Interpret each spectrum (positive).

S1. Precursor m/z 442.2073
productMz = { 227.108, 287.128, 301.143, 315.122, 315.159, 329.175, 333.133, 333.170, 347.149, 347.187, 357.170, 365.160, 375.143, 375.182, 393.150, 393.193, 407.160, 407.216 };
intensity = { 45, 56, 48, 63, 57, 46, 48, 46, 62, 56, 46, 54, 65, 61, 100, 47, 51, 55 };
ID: C21H32NO9+; most likely C21H28O9 as [M+NH4]+. No structure assigned. Confidence 0.97. RT 479 s.

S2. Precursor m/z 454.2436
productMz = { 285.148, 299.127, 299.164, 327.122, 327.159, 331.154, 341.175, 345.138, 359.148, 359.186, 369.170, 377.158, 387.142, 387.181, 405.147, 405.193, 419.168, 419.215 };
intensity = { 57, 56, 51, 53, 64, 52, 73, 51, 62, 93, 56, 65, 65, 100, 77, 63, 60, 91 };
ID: Composition C23H36NO8+; not identified further. RT 482 s.

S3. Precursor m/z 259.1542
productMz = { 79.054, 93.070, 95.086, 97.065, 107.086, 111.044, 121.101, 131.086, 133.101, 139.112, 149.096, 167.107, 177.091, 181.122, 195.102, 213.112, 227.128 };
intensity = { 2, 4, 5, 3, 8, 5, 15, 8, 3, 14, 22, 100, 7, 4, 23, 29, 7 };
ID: Neutral losses: C2H6O to 213.112. Tentatively dimethyl 4-oxoundecanedioate, COC(=O)CCCCCCC(=O)CCC(=O)OC or a related isomer (C13H22O5, [M+H]+). Confidence 0.51. RT 491 s.
Possible structures for C13H22O5 [M+H]+ (probability): dimethyl 4-oxoundecanedioate, COC(=O)CCCCCCC(=O)CCC(=O)OC (0.14); none of these (0.86)

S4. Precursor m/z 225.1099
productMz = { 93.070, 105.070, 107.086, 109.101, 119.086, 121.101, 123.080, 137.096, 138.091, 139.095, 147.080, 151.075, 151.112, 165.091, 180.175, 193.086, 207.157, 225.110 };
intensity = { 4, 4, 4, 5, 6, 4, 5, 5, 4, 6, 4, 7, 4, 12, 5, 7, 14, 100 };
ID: Best ion formula, uncertain: C10H18NaO4+. This scan alone may not settle the call. Confidence 0.86. RT 493 s.

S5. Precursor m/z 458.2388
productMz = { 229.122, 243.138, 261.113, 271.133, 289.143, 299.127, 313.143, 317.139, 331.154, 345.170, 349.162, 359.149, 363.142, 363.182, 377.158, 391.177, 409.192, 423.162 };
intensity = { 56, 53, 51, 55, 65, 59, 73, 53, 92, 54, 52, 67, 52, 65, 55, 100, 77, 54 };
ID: Composition C22H36NO9+; not identified further. RT 497 s.

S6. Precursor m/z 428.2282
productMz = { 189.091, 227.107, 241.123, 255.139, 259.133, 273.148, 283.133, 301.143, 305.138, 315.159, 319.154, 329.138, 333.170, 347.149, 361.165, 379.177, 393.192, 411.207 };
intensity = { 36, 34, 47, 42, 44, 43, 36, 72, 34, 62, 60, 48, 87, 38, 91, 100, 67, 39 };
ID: Neutral losses: H2O + NH3 to 393.192. C21H34NO8+; most likely C21H30O8 as [M+NH4]+. No structure assigned. Confidence 0.95. RT 510 s.

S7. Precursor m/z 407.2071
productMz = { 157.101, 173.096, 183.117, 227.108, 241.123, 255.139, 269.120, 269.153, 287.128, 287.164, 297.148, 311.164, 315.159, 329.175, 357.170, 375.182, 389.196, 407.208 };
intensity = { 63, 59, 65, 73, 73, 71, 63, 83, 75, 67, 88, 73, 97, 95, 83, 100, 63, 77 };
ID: Neutral losses: H2O to 389.196. C22H31O7+; most likely C22H30O7 as [M+H]+. No structure assigned. Confidence 0.89. RT 511 s.

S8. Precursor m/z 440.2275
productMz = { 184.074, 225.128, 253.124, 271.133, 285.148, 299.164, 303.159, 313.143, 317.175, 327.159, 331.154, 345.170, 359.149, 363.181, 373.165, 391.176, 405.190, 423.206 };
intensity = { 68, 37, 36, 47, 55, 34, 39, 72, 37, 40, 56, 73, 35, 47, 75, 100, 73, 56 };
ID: Neutral losses: H2O + NH3 to 405.190. No formula scored well. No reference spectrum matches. RT 514 s.

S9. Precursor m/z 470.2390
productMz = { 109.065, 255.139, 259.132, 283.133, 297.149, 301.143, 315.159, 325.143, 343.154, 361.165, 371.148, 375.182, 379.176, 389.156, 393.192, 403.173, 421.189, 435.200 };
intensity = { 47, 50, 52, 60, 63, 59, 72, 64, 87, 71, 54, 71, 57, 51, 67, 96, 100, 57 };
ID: Neutral losses: C3H9NO2 to 379.176. C23H36NO9+; most likely C23H32O9 as [M+NH4]+. No structure assigned. Confidence 0.94. RT 518 s.

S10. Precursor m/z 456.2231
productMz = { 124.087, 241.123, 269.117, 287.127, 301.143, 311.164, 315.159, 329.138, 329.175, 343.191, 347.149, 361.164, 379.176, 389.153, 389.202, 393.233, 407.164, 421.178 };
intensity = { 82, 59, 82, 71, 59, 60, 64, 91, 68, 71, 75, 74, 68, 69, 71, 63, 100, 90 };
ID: C22H34NO9+; most likely C22H30O9 as [M+NH4]+. No structure assigned. Confidence 0.94. RT 520 s.

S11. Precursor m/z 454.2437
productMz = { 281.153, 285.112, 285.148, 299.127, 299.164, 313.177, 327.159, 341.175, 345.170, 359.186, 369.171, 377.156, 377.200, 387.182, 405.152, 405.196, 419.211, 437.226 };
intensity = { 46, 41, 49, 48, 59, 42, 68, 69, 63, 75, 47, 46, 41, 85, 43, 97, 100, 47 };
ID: C23H36NO8+; most likely C23H32O8 as [M+NH4]+. No structure assigned. Confidence 0.94. RT 520 s.

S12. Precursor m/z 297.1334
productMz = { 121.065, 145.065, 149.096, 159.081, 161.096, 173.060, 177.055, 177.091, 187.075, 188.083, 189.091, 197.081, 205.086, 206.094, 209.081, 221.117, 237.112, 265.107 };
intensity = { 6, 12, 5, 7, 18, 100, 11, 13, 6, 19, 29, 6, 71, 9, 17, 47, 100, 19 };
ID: Neutral losses: CH4O to 265.107, C2H4O2 to 237.112. C15H21O6+; most likely C15H20O6 as [M+H]+. No structure assigned. Confidence 0.90. RT 524 s.

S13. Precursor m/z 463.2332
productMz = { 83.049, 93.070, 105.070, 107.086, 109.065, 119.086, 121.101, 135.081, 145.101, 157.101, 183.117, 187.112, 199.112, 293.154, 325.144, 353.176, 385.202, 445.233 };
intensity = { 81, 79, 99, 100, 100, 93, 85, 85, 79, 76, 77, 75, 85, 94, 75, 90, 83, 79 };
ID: Best ion formula, uncertain: C25H35O8+. Confidence 0.68. RT 533 s.

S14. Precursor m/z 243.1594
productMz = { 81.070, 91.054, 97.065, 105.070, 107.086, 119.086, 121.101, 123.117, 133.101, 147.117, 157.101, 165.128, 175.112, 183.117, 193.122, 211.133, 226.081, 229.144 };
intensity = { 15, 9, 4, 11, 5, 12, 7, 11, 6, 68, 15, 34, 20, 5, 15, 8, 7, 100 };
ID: A weak lead: FA 12:2;O2 methyl ester, C13H22O4, [M+H]+. Confidence 0.55. RT 537 s.

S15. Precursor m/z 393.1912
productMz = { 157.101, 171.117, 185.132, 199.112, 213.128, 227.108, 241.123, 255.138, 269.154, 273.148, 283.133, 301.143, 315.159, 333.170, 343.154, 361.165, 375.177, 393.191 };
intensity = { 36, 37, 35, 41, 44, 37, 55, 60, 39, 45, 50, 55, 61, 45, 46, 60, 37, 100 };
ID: Neutral losses: CH4O to 361.165, C2H4O2 to 333.170, C6H12O6 to 213.128. C21H29O7+; most likely C21H28O7 as [M+H]+. No structure assigned. Confidence 0.86. RT 538 s.

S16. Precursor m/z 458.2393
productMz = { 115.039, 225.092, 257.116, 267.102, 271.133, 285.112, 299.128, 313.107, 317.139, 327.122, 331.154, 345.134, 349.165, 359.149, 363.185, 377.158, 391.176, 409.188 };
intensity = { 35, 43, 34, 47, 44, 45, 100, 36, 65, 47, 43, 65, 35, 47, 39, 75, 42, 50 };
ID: Likely calcium adduct ion: CaC17H39N4O6Na+. Confidence 0.52. RT 539 s.

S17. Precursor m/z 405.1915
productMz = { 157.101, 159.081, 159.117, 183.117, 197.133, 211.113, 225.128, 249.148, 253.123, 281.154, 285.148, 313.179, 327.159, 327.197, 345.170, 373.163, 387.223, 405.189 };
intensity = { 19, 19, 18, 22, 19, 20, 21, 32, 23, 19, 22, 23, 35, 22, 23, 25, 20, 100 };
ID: Neutral losses: C2H4O2 to 345.170, C6H12O6 to 225.128. C22H29O7+; most likely C22H28O7 as [M+H]+. No structure assigned. Confidence 0.75. RT 546 s.
Possible structures for C22H28O7 [M+H]+ (probability): CC(=O)OCC12C(O)CC(C)C3(CC(c4ccoc4)OC3=O)C1CCCC21CO1 (0.14); CC(=O)OC1CC(C)C2(CC(c3ccoc3)OC2=O)C2CCCC3(CO3)C12CO (0.06); CC(=O)OCC12C3CC(C)C4(CC(c5ccoc5)OC4=O)C1CCCC2(O)CO3 (0.03); none of these (0.77)

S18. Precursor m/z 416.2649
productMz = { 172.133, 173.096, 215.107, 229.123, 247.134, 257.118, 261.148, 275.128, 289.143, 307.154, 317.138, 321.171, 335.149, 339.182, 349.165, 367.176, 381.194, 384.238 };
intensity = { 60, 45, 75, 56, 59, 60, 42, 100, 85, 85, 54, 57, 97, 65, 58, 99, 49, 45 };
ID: Neutral losses: CH4O to 384.238. Composition C21H38NO7+; not identified further. This scan alone may not settle the call. Some main peaks are unassigned, so the spectrum may be mixed. RT 546 s.

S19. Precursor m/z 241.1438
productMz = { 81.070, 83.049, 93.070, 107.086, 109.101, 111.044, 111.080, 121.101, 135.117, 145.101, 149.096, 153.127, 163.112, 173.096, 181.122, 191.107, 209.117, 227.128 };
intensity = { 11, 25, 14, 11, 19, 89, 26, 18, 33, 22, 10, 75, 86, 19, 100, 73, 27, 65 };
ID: Neutral losses: CH4O to 209.117, C2H4O2 to 181.122, C5H8O4 to 109.101. C13H21O4+; most likely C13H20O4 as [M+H]+. No structure assigned. Confidence 0.72. RT 548 s.
Possible structures for C13H20O4 [M+H]+ (probability): methyl 7-(3-hydroxy-5-oxocyclopenten-1-yl)heptanoate, COC(=O)CCCCCCC1=CC(O)CC1=O (0.09); methyl 7-(2,5-dioxocyclopentyl)heptanoate, COC(=O)CCCCCCC1C(=O)CCC1=O (0.09); methyl 7-(2-methyl-5-oxo-2H-furan-4-yl)heptanoate, COC(=O)CCCCCCC1=CC(C)OC1=O (0.04); methyl 7-(4-hydroxy-5-oxocyclopenten-1-yl)heptanoate, COC(=O)CCCCCCC1=CCC(O)C1=O (0.04); none of these (0.74)

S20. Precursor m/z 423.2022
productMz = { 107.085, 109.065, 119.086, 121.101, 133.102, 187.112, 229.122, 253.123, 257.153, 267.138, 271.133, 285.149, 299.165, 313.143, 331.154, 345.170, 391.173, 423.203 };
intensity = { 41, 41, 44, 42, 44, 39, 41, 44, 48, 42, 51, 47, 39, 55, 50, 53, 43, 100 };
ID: C22H31O8+; most likely C22H30O8 as [M+H]+. No structure assigned. Confidence 0.86. RT 553 s.

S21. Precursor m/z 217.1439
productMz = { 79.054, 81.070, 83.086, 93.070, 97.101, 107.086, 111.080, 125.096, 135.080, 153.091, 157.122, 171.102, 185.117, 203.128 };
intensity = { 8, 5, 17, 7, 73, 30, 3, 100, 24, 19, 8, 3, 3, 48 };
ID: [M+H]+ of C11H20O4, probably Dimethyl azelate, COC(=O)CCCCCCCC(=O)OC. Class: Fatty Acyls. Confidence 0.71. RT 555 s.
Possible structures for C11H20O4 [M+H]+ (probability): Dimethyl azelate, COC(=O)CCCCCCCC(=O)OC (0.71); 10-Methoxy-10-oxodecanoic acid, COC(=O)CCCCCCCCC(=O)O (0.04); none of these (0.25)

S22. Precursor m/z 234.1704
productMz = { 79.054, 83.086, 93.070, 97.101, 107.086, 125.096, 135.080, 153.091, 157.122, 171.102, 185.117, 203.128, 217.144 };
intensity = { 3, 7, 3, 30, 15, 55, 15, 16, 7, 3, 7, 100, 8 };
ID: Neutral losses: CH5N to 203.128. [M+NH4]+ of C11H20O4; best candidate, uncertain: Dimethyl azelate, COC(=O)CCCCCCCC(=O)OC. Class: Fatty Acyls. Confidence 0.52. RT 555 s.
Possible structures for C11H20O4 [M+NH4]+ (probability): Dimethyl azelate, COC(=O)CCCCCCCC(=O)OC (0.52); 10-Methoxy-10-oxodecanoic acid, COC(=O)CCCCCCCCC(=O)O (0.06); none of these (0.42)

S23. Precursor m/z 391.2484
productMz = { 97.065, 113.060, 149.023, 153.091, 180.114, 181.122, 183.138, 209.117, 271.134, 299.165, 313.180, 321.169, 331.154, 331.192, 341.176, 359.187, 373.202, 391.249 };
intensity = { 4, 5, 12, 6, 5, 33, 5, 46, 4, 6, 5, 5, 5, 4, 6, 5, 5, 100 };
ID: Best ion formula, uncertain: C23H35O5+. This scan alone may not settle the call. Confidence 0.82. RT 558 s.

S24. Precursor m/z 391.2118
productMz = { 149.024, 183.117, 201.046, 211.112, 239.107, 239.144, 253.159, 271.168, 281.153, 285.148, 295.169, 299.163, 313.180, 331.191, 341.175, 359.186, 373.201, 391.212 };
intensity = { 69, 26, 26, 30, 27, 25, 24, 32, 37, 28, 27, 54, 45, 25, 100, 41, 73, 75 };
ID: Neutral losses: H2O to 373.201, CH4O to 359.186, C2H4O2 to 331.191. C22H31O6+; most likely C22H30O6 as [M+H]+. No structure assigned. Confidence 0.77. RT 562 s.

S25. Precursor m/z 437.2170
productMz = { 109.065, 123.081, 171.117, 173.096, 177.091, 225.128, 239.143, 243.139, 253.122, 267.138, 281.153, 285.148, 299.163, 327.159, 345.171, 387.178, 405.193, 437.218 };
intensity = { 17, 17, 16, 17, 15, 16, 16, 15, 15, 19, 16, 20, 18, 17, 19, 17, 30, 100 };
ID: C23H33O8+; most likely C23H32O8 as [M+H]+. No structure assigned. Confidence 0.84. RT 563 s.

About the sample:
Source given for the study: environmental samples
Acquired on: Q Exactive
Preparation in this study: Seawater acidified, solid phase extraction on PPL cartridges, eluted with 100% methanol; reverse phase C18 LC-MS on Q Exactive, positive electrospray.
Extract: solid phase extraction (PPL), methanol
Material: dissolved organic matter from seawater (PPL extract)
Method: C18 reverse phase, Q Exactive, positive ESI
Dataset: Lab ETNP 2017 and 2018
